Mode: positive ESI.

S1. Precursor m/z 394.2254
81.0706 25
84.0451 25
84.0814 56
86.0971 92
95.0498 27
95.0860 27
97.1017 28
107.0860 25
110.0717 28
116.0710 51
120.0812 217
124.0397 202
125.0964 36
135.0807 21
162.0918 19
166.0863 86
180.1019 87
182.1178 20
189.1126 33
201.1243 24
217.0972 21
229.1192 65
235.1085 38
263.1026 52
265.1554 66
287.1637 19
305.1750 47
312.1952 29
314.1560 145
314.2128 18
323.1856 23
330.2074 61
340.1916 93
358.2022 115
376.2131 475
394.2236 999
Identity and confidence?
Ion formula probably C21H32NO6+. Estimated probability 0.79. Eluted at 257 s.
Annotated peaks: 394.2236: C21H32NO6+ precursor; 376.2131: C21H30NO5+ (loss of H2O); 358.2022: C21H28NO4+ (loss of 2 H2O); 340.1916: C21H26NO3+ (loss of 3 H2O); 330.2074: C20H28NO3+ (loss of CH2O2 + H2O); 323.1856: C18H27O5+ (loss of C3H5NO); 312.1952: C20H26NO2+ (loss of CH6O4); 305.1750: C18H25O4+ (loss of C3H7NO2); 287.1637: C18H23O3+; 189.1126: C9H17O4+; 182.1178: C10H16NO2+; 180.1019: C10H14NO2+; 166.0863: C9H12NO2+; 162.0918: C10H12NO+; 135.0807: C9H11O+; 125.0964: C8H13O+; 124.0397: C6H6NO2+; 120.0812: C8H10N+; 116.0710: C5H10NO2+; 107.0860: C8H11+; 97.1017: C7H13+; 95.0860: C7H11+; 95.0498: C6H7O+; 86.0971: C5H12N+; 84.0814: C5H10N+; 84.0451: C4H6NO+; 81.0706: C6H9+

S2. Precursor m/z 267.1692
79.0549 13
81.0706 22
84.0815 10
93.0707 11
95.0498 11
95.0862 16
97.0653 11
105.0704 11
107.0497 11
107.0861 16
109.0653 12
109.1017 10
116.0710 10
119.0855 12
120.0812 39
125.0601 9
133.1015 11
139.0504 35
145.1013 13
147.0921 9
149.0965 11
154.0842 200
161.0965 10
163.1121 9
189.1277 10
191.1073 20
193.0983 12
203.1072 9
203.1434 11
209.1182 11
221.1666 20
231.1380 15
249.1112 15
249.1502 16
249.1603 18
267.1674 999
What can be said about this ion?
Tentatively Leucylleucine, CC(C)CC(N)C(=O)NC(CC(C)C)C(=O)O or a related isomer (C12H24N2O3, [M+Na]+). Estimated probability 0.59. Eluted at 257 s.
Annotated peaks: 267.1674: C12H24N2NaO3+ precursor; 163.1121: C11H15O+; 161.0965: C11H13O+; 154.0842: C6H13NNaO2+; 149.0965: C10H13O+; 147.0921: C9H11N2+; 145.1013: C11H13+; 133.1015: C10H13+; 125.0601: C7H9O2+; 120.0812: C8H10N+; 119.0855: C9H11+; 116.0710: C5H10NO2+; 109.1017: C8H13+; 109.0653: C7H9O+; 107.0861: C8H11+; 107.0497: C7H7O+; 105.0704: C8H9+; 97.0653: C6H9O+; 95.0862: C7H11+; 95.0498: C6H7O+; 93.0707: C7H9+; 84.0815: C5H10N+; 81.0706: C6H9+; 79.0549: C6H7+
Candidates for C12H24N2O3 [M+Na]+, with the chance of each: Leucylleucine, CC(C)CC(N)C(=O)NC(CC(C)C)C(=O)O (25%); H-Ile-Leu-OH, CCC(C)C(N)C(=O)NC(CC(C)C)C(=O)O (13%); Isoleucylisoleucine, CCC(C)C(N)C(=O)NC(C(=O)O)C(C)CC (7%); H-Leu-Ile-OH, CCC(C)C(NC(=O)C(N)CC(C)C)C(=O)O (3%); none of these (52%)

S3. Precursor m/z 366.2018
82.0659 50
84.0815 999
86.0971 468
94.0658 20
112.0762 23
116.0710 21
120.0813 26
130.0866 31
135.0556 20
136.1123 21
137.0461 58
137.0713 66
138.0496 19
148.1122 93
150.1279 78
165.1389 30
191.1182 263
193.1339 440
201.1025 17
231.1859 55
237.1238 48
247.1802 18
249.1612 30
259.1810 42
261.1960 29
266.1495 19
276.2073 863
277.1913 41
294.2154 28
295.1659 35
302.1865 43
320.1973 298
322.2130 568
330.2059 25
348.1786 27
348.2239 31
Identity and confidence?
Ion formula probably C18H28N3O5+. This scan alone may not settle the call. Estimated probability 0.67. Eluted at 257 s.
Annotated peaks: 322.2130: C17H28N3O3+ (loss of CO2); 320.1973: C17H26N3O3+ (loss of CH2O2); 302.1865: C17H24N3O2+ (loss of CH2O2 + H2O); 277.1913: C16H25N2O2+ (loss of C2H3NO3); 276.2073: C16H26N3O+ (loss of C2H2O4); 259.1810: C16H23N2O+; 237.1238: C12H17N2O3+; 231.1859: C15H23N2+; 193.1339: C11H17N2O+; 191.1182: C11H15N2O+; 150.1279: C10H16N+; 148.1122: C10H14N+; 137.0713: C7H9N2O+; 86.0971: C5H12N+; 84.0815: C5H10N+; 82.0659: C5H8N+

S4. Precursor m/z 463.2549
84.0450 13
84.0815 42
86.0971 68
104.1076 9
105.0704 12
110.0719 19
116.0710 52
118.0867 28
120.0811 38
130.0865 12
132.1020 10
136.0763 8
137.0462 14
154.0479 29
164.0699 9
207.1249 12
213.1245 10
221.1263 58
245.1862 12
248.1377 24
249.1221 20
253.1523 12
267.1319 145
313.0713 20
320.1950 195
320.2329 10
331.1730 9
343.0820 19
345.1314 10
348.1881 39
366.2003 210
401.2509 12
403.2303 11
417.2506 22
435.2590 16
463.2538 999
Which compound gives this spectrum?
Neutral losses: CH2O2 to 417.2506. Fragments with one fitting formula: 120.0811 C8H10N+, 118.0867 C5H12NO2+, 116.0710 C5H10NO2+, 105.0704 C8H9+, 86.0971 C5H12N+, 84.0815 C5H10N+, 84.0450 C4H6NO+. Commonly read as 120.0811 (phenylalanine immonium), 86.0971 (leucine or isoleucine immonium), 84.0815 (lysine or pipecolate immonium), though other structures fit. Eluted at 257 s.

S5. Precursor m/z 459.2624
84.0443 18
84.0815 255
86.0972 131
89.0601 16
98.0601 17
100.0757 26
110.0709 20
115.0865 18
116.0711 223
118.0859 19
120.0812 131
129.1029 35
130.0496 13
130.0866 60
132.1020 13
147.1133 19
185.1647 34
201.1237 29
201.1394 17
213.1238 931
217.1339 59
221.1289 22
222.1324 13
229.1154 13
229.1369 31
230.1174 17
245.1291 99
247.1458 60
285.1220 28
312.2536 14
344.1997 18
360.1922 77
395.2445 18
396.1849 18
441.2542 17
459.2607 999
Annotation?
Fragments with one fitting formula: 120.0812 C8H10N+, 116.0711 C5H10NO2+, 86.0972 C5H12N+, 84.0815 C5H10N+. Commonly read as 84.0815 (lysine or pipecolate immonium), though other structures fit. Ranked ion formulas (unconfirmed): C22H40N2O6P+ (98% of fragment height). Eluted at 257 s.

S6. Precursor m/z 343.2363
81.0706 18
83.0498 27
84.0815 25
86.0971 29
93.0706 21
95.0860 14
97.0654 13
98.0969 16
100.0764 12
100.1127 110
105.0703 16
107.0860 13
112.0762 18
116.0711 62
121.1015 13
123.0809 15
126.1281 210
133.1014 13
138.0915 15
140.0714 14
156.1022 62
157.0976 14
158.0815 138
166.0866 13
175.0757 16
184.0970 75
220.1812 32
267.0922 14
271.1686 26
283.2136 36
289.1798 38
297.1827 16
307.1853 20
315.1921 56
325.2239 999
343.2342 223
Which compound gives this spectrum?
Fragments with one fitting formula: 126.1281 C8H16N+, 116.0711 C5H10NO2+, 100.1127 C6H14N+. Eluted at 258 s.

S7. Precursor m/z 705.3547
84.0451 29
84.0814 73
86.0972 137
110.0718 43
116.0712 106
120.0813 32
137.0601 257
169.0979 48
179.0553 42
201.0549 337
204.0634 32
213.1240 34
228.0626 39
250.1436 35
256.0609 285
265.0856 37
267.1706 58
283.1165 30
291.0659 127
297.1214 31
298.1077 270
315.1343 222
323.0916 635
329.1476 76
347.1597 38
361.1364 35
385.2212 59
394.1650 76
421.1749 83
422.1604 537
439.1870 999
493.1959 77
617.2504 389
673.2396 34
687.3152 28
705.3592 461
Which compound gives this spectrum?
Likely formula C38H48N4O9 ([M+H]+, ion C38H49N4O9+). Estimated probability 0.77. Eluted at 258 s.
Annotated peaks: 705.3592: C38H49N4O9+ precursor; 617.2504: C34H37N2O9+ (loss of C4H12N2); 439.1870: C24H27N2O6+; 422.1604: C24H24NO6+; 394.1650: C23H24NO5+; 323.0916: C19H15O5+; 315.1343: C17H19N2O4+; 298.1077: C17H16NO4+; 267.1706: C14H23N2O3+; 256.0609: C14H10NO4+; 201.0549: C12H9O3+; 179.0553: C6H11O6+; 169.0979: C8H13N2O2+; 137.0601: C8H9O2+; 116.0712: C5H10NO2+; 110.0718: C5H8N3+; 86.0972: C5H12N+; 84.0814: C5H10N+

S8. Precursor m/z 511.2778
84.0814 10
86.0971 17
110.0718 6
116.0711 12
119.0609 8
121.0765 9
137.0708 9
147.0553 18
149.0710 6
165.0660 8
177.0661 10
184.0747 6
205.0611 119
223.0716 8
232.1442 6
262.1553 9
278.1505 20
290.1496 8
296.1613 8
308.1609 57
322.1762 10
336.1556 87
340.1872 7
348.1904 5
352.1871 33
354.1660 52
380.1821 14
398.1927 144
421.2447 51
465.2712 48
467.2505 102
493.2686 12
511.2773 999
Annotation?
Neutral losses: CH2O2 to 465.2712. Fragments with one fitting formula: 121.0765 C7H9N2+, 119.0609 C7H7N2+, 116.0711 C5H10NO2+, 86.0971 C5H12N+, 84.0814 C5H10N+. Ranked ion formulas (unconfirmed): C24H39N4O8+ (100% of fragment height). Eluted at 258 s.

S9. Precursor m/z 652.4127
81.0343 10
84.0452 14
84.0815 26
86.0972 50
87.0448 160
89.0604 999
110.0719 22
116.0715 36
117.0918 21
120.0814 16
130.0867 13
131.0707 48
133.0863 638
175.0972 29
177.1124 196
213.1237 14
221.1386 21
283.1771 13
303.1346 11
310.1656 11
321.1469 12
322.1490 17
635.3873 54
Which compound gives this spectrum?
Ion formula probably C28H62NO15+. Likely class: Organooxygen compounds. Estimated probability 0.90. Eluted at 259 s.
Annotated peaks: 635.3873: C28H59O15+ (loss of NH3); 177.1124: C8H17O4+; 133.0863: C6H13O3+; 131.0707: C6H11O3+; 89.0604: C4H9O2+; 87.0448: C4H7O2+

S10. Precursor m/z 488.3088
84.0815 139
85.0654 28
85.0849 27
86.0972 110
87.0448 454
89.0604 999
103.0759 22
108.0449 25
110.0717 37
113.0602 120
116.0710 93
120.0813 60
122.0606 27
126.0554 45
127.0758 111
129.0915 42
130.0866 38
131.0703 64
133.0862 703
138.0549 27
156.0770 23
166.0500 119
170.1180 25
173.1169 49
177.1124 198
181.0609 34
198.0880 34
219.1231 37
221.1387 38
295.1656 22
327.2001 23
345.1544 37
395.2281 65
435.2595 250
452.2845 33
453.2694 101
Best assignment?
Fragments with one fitting formula: 127.0758 C7H11O2+, 120.0813 C8H10N+, 116.0710 C5H10NO2+, 113.0602 C6H9O2+, 89.0604 C4H9O2+, 87.0448 C4H7O2+, 86.0972 C5H12N+, 84.0815 C5H10N+. Commonly read as 89.0604 (polyethylene glycol unit), though other structures fit. Ranked ion formulas (unconfirmed): C21H46NO11+ (100% of fragment height). Eluted at 261 s.

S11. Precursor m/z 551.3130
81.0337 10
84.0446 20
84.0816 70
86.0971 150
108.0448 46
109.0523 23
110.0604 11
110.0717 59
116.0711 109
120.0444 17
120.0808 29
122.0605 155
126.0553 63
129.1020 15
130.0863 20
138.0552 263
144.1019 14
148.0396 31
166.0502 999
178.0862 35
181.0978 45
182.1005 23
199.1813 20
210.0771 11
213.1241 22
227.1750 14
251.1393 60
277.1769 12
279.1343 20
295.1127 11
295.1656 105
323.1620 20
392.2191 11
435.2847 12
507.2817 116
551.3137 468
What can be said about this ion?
Fragments with one fitting formula: 126.0553 C6H8NO2+, 122.0605 C7H8NO+, 116.0711 C5H10NO2+, 86.0971 C5H12N+, 84.0816 C5H10N+. Commonly read as 86.0971 (leucine or isoleucine immonium), though other structures fit. Ranked ion formulas (unconfirmed): C32H43N2O6+ (87% of fragment height). Eluted at 262 s.

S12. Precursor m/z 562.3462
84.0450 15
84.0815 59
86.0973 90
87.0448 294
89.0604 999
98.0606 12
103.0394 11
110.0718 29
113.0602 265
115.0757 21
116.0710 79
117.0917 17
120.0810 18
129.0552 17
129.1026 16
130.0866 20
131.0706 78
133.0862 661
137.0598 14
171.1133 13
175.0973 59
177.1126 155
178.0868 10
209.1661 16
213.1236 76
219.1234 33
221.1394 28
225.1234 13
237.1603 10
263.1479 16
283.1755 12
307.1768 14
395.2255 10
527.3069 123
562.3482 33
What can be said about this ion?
Ion formula probably C24H52NO13+. Estimated probability 0.66. Eluted at 262 s.
Annotated peaks: 562.3482: C24H52NO13+ precursor; 527.3069: C24H47O12+ (loss of H2O + NH3); 177.1126: C8H17O4+; 175.0973: C8H15O4+; 133.0862: C6H13O3+; 131.0706: C6H11O3+; 113.0602: C6H9O2+; 89.0604: C4H9O2+; 87.0448: C4H7O2+
Candidates for C24H48O13 [M+NH4]+, with the chance of each: O=CCOCCOCCOCCOCCOCCOCCOCCOCCOCCOCCOCCO (26%); COC(=O)CCOCCOCCOCCOCCOCCOCCOCCOCCOCCOCCO (4%); none of these (70%)

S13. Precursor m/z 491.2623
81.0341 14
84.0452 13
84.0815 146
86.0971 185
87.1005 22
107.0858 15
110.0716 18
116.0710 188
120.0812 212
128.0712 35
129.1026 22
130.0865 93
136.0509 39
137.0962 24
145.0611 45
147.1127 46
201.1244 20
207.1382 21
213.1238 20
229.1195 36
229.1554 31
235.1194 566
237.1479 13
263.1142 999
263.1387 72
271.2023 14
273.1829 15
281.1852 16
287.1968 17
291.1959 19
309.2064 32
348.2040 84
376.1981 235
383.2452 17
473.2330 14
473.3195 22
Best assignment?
Fragments with one fitting formula: 120.0812 C8H10N+, 116.0710 C5H10NO2+, 86.0971 C5H12N+, 84.0815 C5H10N+. Commonly read as 120.0812 (phenylalanine immonium), 86.0971 (leucine or isoleucine immonium), though other structures fit. Eluted at 262 s.

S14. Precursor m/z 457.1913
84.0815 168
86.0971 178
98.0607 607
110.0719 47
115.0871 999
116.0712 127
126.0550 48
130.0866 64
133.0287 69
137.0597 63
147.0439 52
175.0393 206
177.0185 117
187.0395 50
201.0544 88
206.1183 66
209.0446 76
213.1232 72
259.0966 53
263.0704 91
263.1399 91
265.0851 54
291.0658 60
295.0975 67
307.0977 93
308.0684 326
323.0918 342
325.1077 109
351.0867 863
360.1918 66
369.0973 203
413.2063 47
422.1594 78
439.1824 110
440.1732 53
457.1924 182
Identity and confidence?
Neutral losses: H2O to 439.1824. Fragments with one fitting formula: 130.0866 C6H12NO2+, 116.0712 C5H10NO2+, 115.0871 C5H11N2O+, 98.0607 C5H8NO+, 86.0971 C5H12N+, 84.0815 C5H10N+. Commonly read as 86.0971 (leucine or isoleucine immonium), 84.0815 (lysine or pipecolate immonium), though other structures fit. Eluted at 263 s.

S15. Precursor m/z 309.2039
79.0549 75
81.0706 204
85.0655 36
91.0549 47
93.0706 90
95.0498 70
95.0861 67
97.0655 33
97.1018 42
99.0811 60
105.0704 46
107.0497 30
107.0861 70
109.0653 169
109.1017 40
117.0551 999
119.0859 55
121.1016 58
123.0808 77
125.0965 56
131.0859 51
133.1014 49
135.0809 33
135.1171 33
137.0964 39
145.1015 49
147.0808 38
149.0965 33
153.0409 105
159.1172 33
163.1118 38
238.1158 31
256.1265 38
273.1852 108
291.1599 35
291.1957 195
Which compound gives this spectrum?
Ion formula probably C18H29O4+. Estimated probability 0.74. Eluted at 263 s.
Annotated peaks: 291.1957: C18H27O3+ (loss of H2O); 273.1852: C18H25O2+ (loss of 2 H2O); 145.1015: C11H13+; 133.1014: C10H13+; 131.0859: C10H11+; 125.0965: C8H13O+; 123.0808: C8H11O+; 121.1016: C9H13+; 119.0859: C9H11+; 117.0551: C5H9O3+; 109.1017: C8H13+; 109.0653: C7H9O+; 107.0861: C8H11+; 105.0704: C8H9+; 99.0811: C6H11O+; 97.1018: C7H13+; 95.0861: C7H11+; 95.0498: C6H7O+; 93.0706: C7H9+; 91.0549: C7H7+; 81.0706: C6H9+; 79.0549: C6H7+

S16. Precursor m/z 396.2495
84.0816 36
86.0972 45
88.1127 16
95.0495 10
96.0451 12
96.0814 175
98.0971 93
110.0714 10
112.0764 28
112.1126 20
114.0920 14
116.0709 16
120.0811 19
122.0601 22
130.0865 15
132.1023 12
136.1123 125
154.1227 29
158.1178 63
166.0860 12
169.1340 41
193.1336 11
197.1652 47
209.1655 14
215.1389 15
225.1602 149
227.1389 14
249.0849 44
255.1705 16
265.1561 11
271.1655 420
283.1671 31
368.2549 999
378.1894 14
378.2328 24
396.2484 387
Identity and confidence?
Neutral losses: CO to 368.2549. Ranked ion formulas (unconfirmed): C20H34N3O5+ (94% of fragment height). The first would be C20H33N3O5 as [M+H]+. If C20H34N3O5+: fragments: 368.2549 C19H34N3O4+, 271.1655 C13H23N2O4+, 225.1602 C12H21N2O2+, 197.1652 C11H21N2O+, 169.1340 C9H17N2O+, 158.1178 C8H16NO2+, 136.1123 C9H14N+, 98.0971 C6H12N+, 96.0814 C6H10N+, 86.0972 C5H12N+. Eluted at 264 s.

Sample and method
Species: Mus musculus
Mass spectrometer: Q Exactive
Study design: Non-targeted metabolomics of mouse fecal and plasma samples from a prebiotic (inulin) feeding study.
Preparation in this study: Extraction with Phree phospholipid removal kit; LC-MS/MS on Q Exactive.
This injection: material: feces; treatment: inulin prebiotic; extract: Phree phospholipid removal kit
Project: Plasma and Fecal Samples
